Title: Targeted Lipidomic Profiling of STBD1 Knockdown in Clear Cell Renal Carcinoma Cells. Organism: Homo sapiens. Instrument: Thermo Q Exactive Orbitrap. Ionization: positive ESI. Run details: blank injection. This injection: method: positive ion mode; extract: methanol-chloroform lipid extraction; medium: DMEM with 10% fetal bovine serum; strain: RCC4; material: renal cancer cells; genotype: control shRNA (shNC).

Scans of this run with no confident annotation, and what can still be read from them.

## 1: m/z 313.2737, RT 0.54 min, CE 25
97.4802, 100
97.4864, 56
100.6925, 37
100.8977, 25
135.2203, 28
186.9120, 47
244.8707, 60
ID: The ion is C19H37O3+. A better scan would help confirm this. Much of the strong signal is not assigned to this ion. The spectrum may be mixed.

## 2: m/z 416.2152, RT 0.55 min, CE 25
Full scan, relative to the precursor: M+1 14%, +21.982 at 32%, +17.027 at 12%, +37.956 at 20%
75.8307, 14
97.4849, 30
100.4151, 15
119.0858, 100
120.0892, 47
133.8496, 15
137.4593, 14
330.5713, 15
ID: The ion is C24H31O6+. The selected precursor is its M+1 isotope peak.

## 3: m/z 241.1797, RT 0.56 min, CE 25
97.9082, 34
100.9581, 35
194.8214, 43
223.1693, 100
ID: Best ion formula, uncertain: C14H25O3+. The spectrum may be mixed.

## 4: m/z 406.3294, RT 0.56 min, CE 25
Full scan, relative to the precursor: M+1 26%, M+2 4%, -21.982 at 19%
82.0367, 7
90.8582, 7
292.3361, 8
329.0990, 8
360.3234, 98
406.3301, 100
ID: Best ion formula, uncertain: C23H45NNaO3+. A better scan would help confirm this.

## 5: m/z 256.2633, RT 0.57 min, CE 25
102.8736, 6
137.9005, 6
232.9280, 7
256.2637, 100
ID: Best ion formula, uncertain: C16H34NO+. The spectrum may be mixed.

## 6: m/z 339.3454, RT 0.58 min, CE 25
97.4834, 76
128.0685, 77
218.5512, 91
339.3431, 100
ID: The ion is C22H44NO+. The selected precursor is its M+1 isotope peak. The spectrum may be mixed.

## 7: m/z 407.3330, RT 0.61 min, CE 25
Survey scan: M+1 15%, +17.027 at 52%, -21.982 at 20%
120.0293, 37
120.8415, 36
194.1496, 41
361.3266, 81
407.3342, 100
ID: Best ion formula, uncertain: C23H45NNaO3+. The selected precursor is its M+1 isotope peak.

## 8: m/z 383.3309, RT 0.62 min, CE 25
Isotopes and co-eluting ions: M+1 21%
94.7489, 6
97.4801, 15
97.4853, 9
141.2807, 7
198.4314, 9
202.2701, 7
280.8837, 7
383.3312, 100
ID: Best ion formula, uncertain: C27H43O+. A better scan would help confirm this.

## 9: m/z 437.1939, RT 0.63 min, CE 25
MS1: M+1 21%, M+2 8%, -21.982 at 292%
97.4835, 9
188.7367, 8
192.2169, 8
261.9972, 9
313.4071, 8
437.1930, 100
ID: Best ion formula, uncertain: C24H30NaO6+. Another ion of the same compound would help confirm this.

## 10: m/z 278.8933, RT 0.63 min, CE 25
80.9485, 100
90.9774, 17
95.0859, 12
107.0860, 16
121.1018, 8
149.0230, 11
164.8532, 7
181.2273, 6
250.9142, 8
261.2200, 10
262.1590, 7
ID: Likely inorganic or metal-containing ion. A better scan would help confirm this. (p = 0.78) The spectrum may be mixed.

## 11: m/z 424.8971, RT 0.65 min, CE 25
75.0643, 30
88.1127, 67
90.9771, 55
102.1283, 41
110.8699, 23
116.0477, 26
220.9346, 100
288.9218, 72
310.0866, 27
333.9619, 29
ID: Likely inorganic or metal-containing ion. (p = 0.80) The spectrum may be mixed.

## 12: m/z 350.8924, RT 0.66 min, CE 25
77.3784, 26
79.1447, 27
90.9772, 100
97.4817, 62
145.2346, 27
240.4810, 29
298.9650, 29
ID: Likely inorganic or metal-containing ion. A better scan would help confirm this. (p = 0.78)

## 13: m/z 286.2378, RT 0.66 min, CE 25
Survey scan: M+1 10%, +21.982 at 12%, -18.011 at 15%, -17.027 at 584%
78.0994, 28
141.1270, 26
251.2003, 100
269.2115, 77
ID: The ion is C16H32NO3+. A better scan would help confirm this.

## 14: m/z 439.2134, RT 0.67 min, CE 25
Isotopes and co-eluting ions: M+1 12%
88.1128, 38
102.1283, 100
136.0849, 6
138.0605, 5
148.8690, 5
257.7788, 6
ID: Low-mass fragments fit 102.1283 C6H16N+, 88.1128 C5H14N+. No confident formula. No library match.

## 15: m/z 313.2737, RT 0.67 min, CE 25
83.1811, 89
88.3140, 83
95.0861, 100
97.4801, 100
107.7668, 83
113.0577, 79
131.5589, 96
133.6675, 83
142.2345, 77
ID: Best ion formula, uncertain: C19H37O3+. A better scan would help confirm this. Much of the strong signal is not assigned to this ion. The spectrum may be mixed.
